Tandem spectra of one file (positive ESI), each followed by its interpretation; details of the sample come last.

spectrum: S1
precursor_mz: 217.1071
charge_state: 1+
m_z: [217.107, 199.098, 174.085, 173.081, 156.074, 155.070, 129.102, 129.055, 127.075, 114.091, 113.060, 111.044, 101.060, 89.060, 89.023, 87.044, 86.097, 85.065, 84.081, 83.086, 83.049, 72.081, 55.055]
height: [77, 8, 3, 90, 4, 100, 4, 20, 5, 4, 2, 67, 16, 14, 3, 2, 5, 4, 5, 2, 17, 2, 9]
[M+H]+ of C10H16O5; best candidate, uncertain: Lactone G (AA-DEG), O=C1CCCCC(=O)OCCOCCO1. Confidence 0.62. tR 2.7 min.
Peak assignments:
- 55.055 = C4H7+
- 83.049 = C5H7O+
- 85.065 = C5H9O+
- 89.060 = C4H9O2+
- 101.060 = C5H9O2+
- 111.044 = C6H7O2+
- 127.075 = C7H11O2+ (loss of C3H6O3)
- 129.055 = C6H9O3+ (loss of C4H8O2)
- 155.070 = C8H11O3+ (loss of C2H6O2)
- 173.081 = C8H13O4+ (loss of C2H4O)
- 217.107 = C10H17O5+ (precursor)
Structure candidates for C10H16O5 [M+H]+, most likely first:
- Lactone G (AA-DEG), O=C1CCCCC(=O)OCCOCCO1 0.62
- other 0.38

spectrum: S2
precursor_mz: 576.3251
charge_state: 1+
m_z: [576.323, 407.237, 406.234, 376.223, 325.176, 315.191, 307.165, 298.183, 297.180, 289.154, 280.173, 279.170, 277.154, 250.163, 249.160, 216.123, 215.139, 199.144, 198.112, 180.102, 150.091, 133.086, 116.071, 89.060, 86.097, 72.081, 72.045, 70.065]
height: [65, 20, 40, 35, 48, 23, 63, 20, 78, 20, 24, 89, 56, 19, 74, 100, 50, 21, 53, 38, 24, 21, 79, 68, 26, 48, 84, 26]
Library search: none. Tentative formulas, best first: C30H46N3O8+ (score 0.13, explains 97%). Small ions: 150.091 C9H12NO+, 133.086 C6H13O3+, 116.071 C5H10NO2+, 89.060 C4H9O2+, 86.097 C5H12N+, 72.081 C4H10N+, 72.045 C3H6NO+, 70.065 C4H8N+. tR 2.5 min.

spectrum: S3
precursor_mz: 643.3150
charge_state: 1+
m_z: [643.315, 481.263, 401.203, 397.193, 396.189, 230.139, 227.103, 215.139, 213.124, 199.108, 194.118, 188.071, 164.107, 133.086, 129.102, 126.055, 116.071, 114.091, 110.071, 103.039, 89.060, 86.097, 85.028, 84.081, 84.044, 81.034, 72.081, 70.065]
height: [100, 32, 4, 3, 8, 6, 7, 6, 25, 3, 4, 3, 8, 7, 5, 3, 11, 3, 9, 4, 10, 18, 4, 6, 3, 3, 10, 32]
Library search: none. No formula scored well. Losses from the precursor: C6H10O5 to 481.263. Small ions: 164.107 C10H14NO+, 133.086 C6H13O3+, 129.102 C6H13N2O+, 126.055 C6H8NO2+, 116.071 C5H10NO2+, 114.091 C6H12NO+, 110.071 C5H8N3+, 103.039 C4H7O3+, 89.060 C4H9O2+, 86.097 C5H12N+, 85.028 C4H5O2+, 84.081 C5H10N+, 84.044 C4H6NO+, 81.034 C5H5O+, 72.081 C4H10N+, 70.065 C4H8N+. tR 2.6 min.

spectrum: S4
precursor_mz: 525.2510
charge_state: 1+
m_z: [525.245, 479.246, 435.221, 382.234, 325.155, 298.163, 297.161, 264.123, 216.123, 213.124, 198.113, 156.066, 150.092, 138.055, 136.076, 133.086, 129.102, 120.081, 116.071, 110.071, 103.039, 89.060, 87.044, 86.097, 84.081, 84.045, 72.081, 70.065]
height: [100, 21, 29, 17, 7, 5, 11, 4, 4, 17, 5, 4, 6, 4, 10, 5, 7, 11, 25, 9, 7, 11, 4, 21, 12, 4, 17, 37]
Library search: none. No formula scored well. Losses from the precursor: CH2O2 to 479.246. Small ions: 156.066 C7H10NO3+, 150.092 C9H12NO+, 138.055 C7H8NO2+, 136.076 C8H10NO+, 133.086 C6H13O3+, 129.102 C6H13N2O+, 120.081 C8H10N+, 116.071 C5H10NO2+, 110.071 C5H8N3+, 103.039 C4H7O3+, 89.060 C4H9O2+, 87.044 C4H7O2+, 86.097 C5H12N+, 84.081 C5H10N+, 84.045 C4H6NO+, 72.081 C4H10N+, 70.065 C4H8N+. tR 2.5 min.

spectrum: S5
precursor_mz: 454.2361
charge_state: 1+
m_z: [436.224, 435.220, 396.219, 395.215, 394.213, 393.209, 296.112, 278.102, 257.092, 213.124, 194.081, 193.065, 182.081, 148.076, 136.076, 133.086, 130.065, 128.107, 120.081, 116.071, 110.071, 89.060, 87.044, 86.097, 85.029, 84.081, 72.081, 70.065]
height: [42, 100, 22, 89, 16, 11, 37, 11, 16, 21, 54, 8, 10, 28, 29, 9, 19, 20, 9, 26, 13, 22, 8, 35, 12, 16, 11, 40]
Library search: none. No formula scored well. Small ions: 136.076 C8H10NO+, 133.086 C6H13O3+, 130.065 C9H8N+, 128.107 C7H14NO+, 120.081 C8H10N+, 116.071 C5H10NO2+, 110.071 C5H8N3+, 89.060 C4H9O2+, 87.044 C4H7O2+, 86.097 C5H12N+, 85.029 C4H5O2+, 84.081 C5H10N+, 72.081 C4H10N+, 70.065 C4H8N+. tR 2.5 min.

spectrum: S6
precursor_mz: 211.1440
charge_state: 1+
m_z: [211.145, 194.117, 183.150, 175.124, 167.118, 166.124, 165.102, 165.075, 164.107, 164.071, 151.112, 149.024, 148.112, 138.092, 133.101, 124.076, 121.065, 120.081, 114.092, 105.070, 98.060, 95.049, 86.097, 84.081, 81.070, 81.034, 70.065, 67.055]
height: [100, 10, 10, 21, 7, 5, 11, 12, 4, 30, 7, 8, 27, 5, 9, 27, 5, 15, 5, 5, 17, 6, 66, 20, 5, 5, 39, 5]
C11H19N2O2+; most likely C11H18N2O2 as [M+H]+. No structure assigned. Confidence 0.86. tR 2.6 min.
Peak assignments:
- 67.055 = C5H7+
- 70.065 = C4H8N+
- 81.034 = C5H5O+
- 81.070 = C6H9+
- 84.081 = C5H10N+
- 86.097 = C5H12N+
- 95.049 = C6H7O+
- 98.060 = C5H8NO+
- 105.070 = C8H9+
- 114.092 = C6H12NO+ (loss of C5H7NO)
- 120.081 = C8H10N+ (loss of C3H9NO2)
- 121.065 = C8H9O+ (loss of C3H10N2O)
- 124.076 = C7H10NO+ (loss of C4H9NO)
- 133.101 = C10H13+ (loss of CH6N2O2)
- 138.092 = C8H12NO+ (loss of C3H7NO)
- 148.112 = C10H14N+ (loss of CH5NO2)
- 151.112 = C10H15O+ (loss of CH4N2O)
- 164.107 = C10H14NO+ (loss of CH5NO)
- 165.102 = C9H13N2O+ (loss of C2H6O)
- 167.118 = C9H15N2O+ (loss of C2H4O)
- 175.124 = C11H15N2+ (loss of 2 H2O)
- 183.150 = C10H19N2O+ (loss of CO)
- 194.117 = C11H16NO2+ (loss of NH3)
- 211.145 = C11H19N2O2+ (precursor)
Structure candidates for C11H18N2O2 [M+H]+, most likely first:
- Cyclo(proline-leucine), CC(C)CC1NC(=O)C2CCCN2C1=O 0.48
- other 0.52

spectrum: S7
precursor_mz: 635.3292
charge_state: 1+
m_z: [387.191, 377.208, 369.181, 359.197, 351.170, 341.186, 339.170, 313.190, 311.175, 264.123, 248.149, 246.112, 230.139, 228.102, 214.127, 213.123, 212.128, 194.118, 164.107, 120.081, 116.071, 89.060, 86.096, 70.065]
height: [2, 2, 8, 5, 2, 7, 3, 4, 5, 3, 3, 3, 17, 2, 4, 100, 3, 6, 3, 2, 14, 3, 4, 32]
C31H47N4O10+; most likely C31H46N4O10 as [M+H]+. No structure assigned. Confidence 0.83. tR 2.7 min.
Peak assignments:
- 70.065 = C4H8N+
- 116.071 = C5H10NO2+
- 194.118 = C11H16NO2+
- 213.123 = C10H17N2O3+
- 230.139 = C11H20NO4+
- 311.175 = C19H23N2O2+
- 341.186 = C20H25N2O3+
- 359.197 = C20H27N2O4+
- 369.181 = C21H25N2O4+
Structure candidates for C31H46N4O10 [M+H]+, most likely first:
- CC(C)CC(NCC(=O)C(O)C(O)C(O)CO)C(=O)NC(Cc1ccccc1)C(=O)N1CCCC1C(=O)N1CCCC1C(=O)O (in silico) 0.11
- other 0.89

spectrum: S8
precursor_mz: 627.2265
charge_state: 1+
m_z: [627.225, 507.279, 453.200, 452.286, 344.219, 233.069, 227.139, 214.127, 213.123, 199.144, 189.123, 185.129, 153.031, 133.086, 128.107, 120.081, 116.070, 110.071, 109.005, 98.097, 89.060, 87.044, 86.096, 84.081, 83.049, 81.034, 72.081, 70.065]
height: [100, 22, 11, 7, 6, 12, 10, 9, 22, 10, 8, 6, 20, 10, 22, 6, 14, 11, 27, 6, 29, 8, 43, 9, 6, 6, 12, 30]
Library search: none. No formula scored well. Small ions: 128.107 C7H14NO+, 120.081 C8H10N+, 116.070 C5H10NO2+, 110.071 C5H8N3+, 98.097 C6H12N+, 89.060 C4H9O2+, 87.044 C4H7O2+, 86.096 C5H12N+, 84.081 C5H10N+, 83.049 C5H7O+, 81.034 C5H5O+, 72.081 C4H10N+, 70.065 C4H8N+. tR 2.7 min.

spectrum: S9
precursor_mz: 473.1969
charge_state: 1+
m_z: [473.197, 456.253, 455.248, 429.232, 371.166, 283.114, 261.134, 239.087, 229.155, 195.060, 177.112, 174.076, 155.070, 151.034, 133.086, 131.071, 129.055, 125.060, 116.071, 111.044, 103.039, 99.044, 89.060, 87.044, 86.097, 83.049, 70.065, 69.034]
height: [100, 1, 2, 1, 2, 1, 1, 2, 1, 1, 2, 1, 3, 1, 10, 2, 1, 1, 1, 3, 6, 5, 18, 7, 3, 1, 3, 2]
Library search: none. Tentative formulas, best first: C17H33N2O13+ (score 0.70, explains 96%). Assuming C17H33N2O13+: main product ions: 371.166 C13H27N2O10+, 283.114 C9H19N2O8+, 261.134 C12H21O6+, 239.087 C7H15N2O7+, 229.155 C11H21N2O3+, 195.060 C5H11N2O6+, 177.112 C8H17O4+, 174.076 C7H12NO4+, 155.070 C8H11O3+, 151.034 C3H7N2O5+, 133.086 C6H13O3+, 131.071 C6H11O3+, 129.055 C6H9O3+, 125.060 C7H9O2+, 116.071 C5H10NO2+, 111.044 C6H7O2+, 103.039 C4H7O3+, 99.044 C5H7O2+, 89.060 C4H9O2+, 87.044 C4H7O2+, 86.097 C5H12N+, 83.049 C5H7O+, 70.065 C4H8N+, 69.034 C4H5O+. tR 2.6 min.

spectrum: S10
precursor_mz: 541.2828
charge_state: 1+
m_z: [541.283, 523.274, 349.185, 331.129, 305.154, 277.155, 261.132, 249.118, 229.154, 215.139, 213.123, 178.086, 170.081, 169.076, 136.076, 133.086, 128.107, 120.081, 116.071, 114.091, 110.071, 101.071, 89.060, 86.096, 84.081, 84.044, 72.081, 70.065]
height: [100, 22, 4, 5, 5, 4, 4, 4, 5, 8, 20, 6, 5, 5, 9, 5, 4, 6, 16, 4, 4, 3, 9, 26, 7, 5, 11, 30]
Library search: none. No formula scored well. Losses from the precursor: H2O to 523.274. Small ions: 170.081 C8H12NO3+, 136.076 C8H10NO+, 133.086 C6H13O3+, 128.107 C7H14NO+, 120.081 C8H10N+, 116.071 C5H10NO2+, 114.091 C6H12NO+, 110.071 C5H8N3+, 101.071 C4H9N2O+, 89.060 C4H9O2+, 86.096 C5H12N+, 84.081 C5H10N+, 84.044 C4H6NO+, 72.081 C4H10N+, 70.065 C4H8N+. tR 2.7 min.

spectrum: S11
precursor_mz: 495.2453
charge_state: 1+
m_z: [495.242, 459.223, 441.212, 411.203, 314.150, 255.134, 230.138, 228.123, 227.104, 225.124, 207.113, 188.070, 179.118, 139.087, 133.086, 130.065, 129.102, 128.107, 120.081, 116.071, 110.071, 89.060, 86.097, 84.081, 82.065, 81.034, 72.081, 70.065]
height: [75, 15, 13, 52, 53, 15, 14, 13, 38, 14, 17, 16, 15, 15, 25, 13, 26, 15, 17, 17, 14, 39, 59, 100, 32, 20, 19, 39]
C23H35N4O8+; most likely C23H34N4O8 as [M+H]+. No structure assigned. Confidence 0.74. tR 2.6 min.
Peak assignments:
- 70.065 = C4H8N+
- 72.081 = C4H10N+
- 81.034 = C5H5O+
- 82.065 = C5H8N+
- 84.081 = C5H10N+
- 86.097 = C5H12N+
- 89.060 = C4H9O2+
- 110.071 = C5H8N3+
- 116.071 = C5H10NO2+
- 120.081 = C8H10N+
- 128.107 = C7H14NO+
- 129.102 = C6H13N2O+
- 130.065 = C9H8N+
- 133.086 = C6H13O3+
- 139.087 = C7H11N2O+
- 179.118 = C10H15N2O+
- 188.070 = C11H10NO2+
- 207.113 = C11H15N2O2+
- 225.124 = C11H17N2O3+
- 228.123 = C11H18NO4+
- 230.138 = C11H20NO4+
- 255.134 = C12H19N2O4+
- 314.150 = C17H20N3O3+
- 441.212 = C23H29N4O5+ (loss of 3 H2O)
- 459.223 = C23H31N4O6+ (loss of 2 H2O)
- 495.242 = C23H35N4O8+ (precursor)

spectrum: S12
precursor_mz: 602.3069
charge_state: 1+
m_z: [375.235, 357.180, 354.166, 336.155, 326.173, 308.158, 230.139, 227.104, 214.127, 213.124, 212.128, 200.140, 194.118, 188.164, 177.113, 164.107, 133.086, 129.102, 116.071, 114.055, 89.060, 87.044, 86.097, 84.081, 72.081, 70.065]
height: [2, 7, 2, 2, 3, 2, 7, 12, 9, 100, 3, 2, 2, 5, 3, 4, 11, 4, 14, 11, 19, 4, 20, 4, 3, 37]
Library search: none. No formula scored well. Small ions: 133.086 C6H13O3+, 116.071 C5H10NO2+, 114.055 C5H8NO2+, 89.060 C4H9O2+, 86.097 C5H12N+, 70.065 C4H8N+. tR 2.6 min.

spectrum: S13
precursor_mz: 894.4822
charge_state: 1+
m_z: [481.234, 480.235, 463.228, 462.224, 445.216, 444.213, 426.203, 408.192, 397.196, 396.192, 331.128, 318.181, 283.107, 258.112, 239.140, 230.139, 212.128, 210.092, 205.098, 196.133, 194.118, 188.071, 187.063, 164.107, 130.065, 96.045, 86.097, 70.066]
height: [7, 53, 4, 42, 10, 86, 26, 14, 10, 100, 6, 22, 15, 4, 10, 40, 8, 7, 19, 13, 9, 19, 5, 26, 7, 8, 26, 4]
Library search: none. No formula scored well. Small ions: 164.107 C10H14NO+, 130.065 C9H8N+, 96.045 C5H6NO+, 86.097 C5H12N+. tR 2.6 min.

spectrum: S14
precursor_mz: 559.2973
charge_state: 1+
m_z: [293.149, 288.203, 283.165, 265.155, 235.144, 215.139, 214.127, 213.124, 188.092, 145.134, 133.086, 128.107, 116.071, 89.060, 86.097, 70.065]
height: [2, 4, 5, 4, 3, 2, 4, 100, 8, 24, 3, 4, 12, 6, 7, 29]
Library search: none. No formula scored well. Small ions: 145.134 C7H17N2O+, 116.071 C5H10NO2+, 89.060 C4H9O2+, 86.097 C5H12N+, 70.065 C4H8N+. tR 2.6 min.

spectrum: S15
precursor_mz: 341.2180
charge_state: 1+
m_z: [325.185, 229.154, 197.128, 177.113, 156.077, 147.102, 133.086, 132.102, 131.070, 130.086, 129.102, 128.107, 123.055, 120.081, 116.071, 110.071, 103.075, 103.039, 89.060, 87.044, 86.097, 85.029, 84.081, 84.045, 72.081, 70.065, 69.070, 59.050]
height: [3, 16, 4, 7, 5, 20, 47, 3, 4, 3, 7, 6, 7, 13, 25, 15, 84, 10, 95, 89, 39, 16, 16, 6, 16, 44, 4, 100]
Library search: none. Tentative formulas, best first: C16H29N4O4+ (score 0.64, explains 100%). Top candidate: [M+H]+ of C16H28N4O4. Assuming C16H29N4O4+: peaks explained: 229.154 C11H21N2O3+, 156.077 C6H10N3O2+, 147.102 C7H15O3+, 129.102 C6H13N2O+, 128.107 C7H14NO+, 123.055 C6H7N2O+, 120.081 C8H10N+, 116.071 C5H10NO2+, 110.071 C5H8N3+, 103.075 C5H11O2+, 103.039 C4H7O3+, 87.044 C4H7O2+, 86.097 C5H12N+, 85.029 C4H5O2+, 84.081 C5H10N+, 84.045 C4H6NO+, 72.081 C4H10N+, 70.065 C4H8N+, 69.070 C5H9+, 59.050 C3H7O+. tR 2.6 min.

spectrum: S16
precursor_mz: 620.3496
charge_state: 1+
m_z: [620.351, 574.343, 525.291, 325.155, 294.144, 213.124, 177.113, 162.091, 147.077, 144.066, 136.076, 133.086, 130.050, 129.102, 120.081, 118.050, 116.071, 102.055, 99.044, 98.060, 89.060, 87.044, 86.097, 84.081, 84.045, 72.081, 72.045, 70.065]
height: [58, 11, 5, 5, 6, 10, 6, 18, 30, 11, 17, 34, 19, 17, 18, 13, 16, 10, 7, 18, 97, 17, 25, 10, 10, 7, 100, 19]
Tentative composition C26H54NO15+. This ion alone may not settle the call. Confidence 0.77. tR 2.6 min.
Peak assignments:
- 70.065 = C4H8N+
- 72.045 = C3H6NO+
- 72.081 = C4H10N+
- 84.045 = C4H6NO+
- 84.081 = C5H10N+
- 86.097 = C5H12N+
- 87.044 = C4H7O2+
- 89.060 = C4H9O2+
- 98.060 = C5H8NO+
- 99.044 = C5H7O2+
- 102.055 = C4H8NO2+
- 116.071 = C5H10NO2+
- 118.050 = C4H8NO3+
- 120.081 = C8H10N+
- 130.050 = C5H8NO3+
- 133.086 = C6H13O3+
- 136.076 = C8H10NO+
- 144.066 = C6H10NO3+
- 162.091 = C10H12NO+
- 177.113 = C8H17O4+
- 525.291 = C24H45O12+ (loss of C2H9NO3)
- 574.343 = C25H52NO13+ (loss of CH2O2)
- 620.351 = C26H54NO15+ (precursor)

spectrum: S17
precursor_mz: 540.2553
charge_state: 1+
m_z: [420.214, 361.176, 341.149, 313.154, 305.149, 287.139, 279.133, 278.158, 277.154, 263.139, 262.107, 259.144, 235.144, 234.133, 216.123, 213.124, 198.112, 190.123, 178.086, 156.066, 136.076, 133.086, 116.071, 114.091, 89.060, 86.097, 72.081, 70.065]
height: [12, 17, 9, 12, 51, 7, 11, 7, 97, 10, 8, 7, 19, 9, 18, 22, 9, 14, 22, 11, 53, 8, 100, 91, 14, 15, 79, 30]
C25H38N3O10+; most likely C25H37N3O10 as [M+H]+. No structure assigned. Confidence 0.70. tR 2.6 min.
Peak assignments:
- 70.065 = C4H8N+
- 72.081 = C4H10N+
- 86.097 = C5H12N+
- 89.060 = C4H9O2+
- 114.091 = C6H12NO+
- 116.071 = C5H10NO2+
- 133.086 = C6H13O3+
- 136.076 = C8H10NO+
- 156.066 = C7H10NO3+
- 178.086 = C10H12NO2+
- 190.123 = C12H16NO+
- 198.112 = C10H16NO3+
- 213.124 = C10H17N2O3+
- 216.123 = C10H18NO4+
- 234.133 = C10H20NO5+
- 235.144 = C13H19N2O2+
- 259.144 = C15H19N2O2+
- 262.107 = C14H16NO4+
- 263.139 = C14H19N2O3+
- 277.154 = C15H21N2O3+
- 279.133 = C14H19N2O4+
- 287.139 = C16H19N2O3+
- 305.149 = C16H21N2O4+
- 313.154 = C18H21N2O3+
- 361.176 = C19H25N2O5+
- 420.214 = C21H30N3O6+

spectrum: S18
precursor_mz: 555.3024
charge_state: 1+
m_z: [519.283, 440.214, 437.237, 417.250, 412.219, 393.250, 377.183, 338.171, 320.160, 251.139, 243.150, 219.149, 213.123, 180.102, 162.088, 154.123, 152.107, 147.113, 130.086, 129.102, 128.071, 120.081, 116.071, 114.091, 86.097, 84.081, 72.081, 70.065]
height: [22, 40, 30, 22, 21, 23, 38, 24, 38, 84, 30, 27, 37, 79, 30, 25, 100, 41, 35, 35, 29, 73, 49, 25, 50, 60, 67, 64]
Tentative composition C26H43N4O9+. This ion alone may not settle the call. Confidence 0.65. tR 2.7 min.
Peak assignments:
- 70.065 = C4H8N+
- 72.081 = C4H10N+
- 84.081 = C5H10N+
- 86.097 = C5H12N+
- 114.091 = C6H12NO+
- 116.071 = C5H10NO2+
- 120.081 = C8H10N+
- 128.071 = C6H10NO2+
- 129.102 = C6H13N2O+
- 130.086 = C6H12NO2+
- 147.113 = C6H15N2O2+
- 152.107 = C9H14NO+
- 154.123 = C9H16NO+
- 162.088 = C5H12N3O3+
- 180.102 = C10H14NO2+
- 213.123 = C10H17N2O3+
- 219.149 = C13H19N2O+
- 243.150 = C15H19N2O+
- 251.139 = C13H19N2O3+
- 320.160 = C16H22N3O4+
- 338.171 = C16H24N3O5+
- 377.183 = C18H25N4O5+
- 393.250 = C20H33N4O4+
- 412.219 = C20H32N2O7+•
- 417.250 = C22H33N4O4+
- 440.214 = C21H32N2O8+•
- 519.283 = C26H39N4O7+ (loss of 2 H2O)

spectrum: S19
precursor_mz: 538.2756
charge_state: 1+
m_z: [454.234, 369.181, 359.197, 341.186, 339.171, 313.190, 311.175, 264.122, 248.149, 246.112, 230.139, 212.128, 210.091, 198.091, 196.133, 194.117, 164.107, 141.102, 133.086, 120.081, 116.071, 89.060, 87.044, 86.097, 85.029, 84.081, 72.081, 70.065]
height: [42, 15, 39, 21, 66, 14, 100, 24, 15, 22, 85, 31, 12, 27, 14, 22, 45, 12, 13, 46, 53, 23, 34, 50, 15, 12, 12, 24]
C26H40N3O9+; most likely C26H39N3O9 as [M+H]+. No structure assigned. Confidence 0.74. tR 2.7 min.
Peak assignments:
- 70.065 = C4H8N+
- 72.081 = C4H10N+
- 84.081 = C5H10N+
- 85.029 = C4H5O2+
- 86.097 = C5H12N+
- 87.044 = C4H7O2+
- 89.060 = C4H9O2+
- 116.071 = C5H10NO2+
- 120.081 = C8H10N+
- 133.086 = C6H13O3+
- 141.102 = C7H13N2O+
- 164.107 = C10H14NO+
- 194.117 = C11H16NO2+
- 196.133 = C11H18NO2+
- 198.091 = C13H12NO+
- 210.091 = C14H12NO+
- 212.128 = C11H18NO3+
- 230.139 = C11H20NO4+
- 246.112 = C14H16NO3+
- 248.149 = C11H22NO5+
- 264.122 = C14H18NO4+
- 311.175 = C19H23N2O2+
- 313.190 = C19H25N2O2+
- 341.186 = C20H25N2O3+
- 359.197 = C20H27N2O4+
- 454.234 = C25H32N3O5+ (loss of CH8O4)
Structure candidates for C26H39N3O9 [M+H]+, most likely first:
- CC(C)CC(NCC(=O)C(O)C(O)C(O)CO)C(=O)NC(Cc1ccccc1)C(=O)N1CCCC1C(=O)O (in silico) 0.10
- other 0.90

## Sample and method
Organism: Homo sapiens
MS platform: Q Exactive
Study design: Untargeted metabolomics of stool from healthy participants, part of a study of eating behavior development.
Extract: ethanol-water (9:1)
Method: C18 RP-UHPLC, Q Exactive, positive mode
Material: stool
Clinical group: healthy
Project: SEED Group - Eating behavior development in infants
Tags: Metabolomics
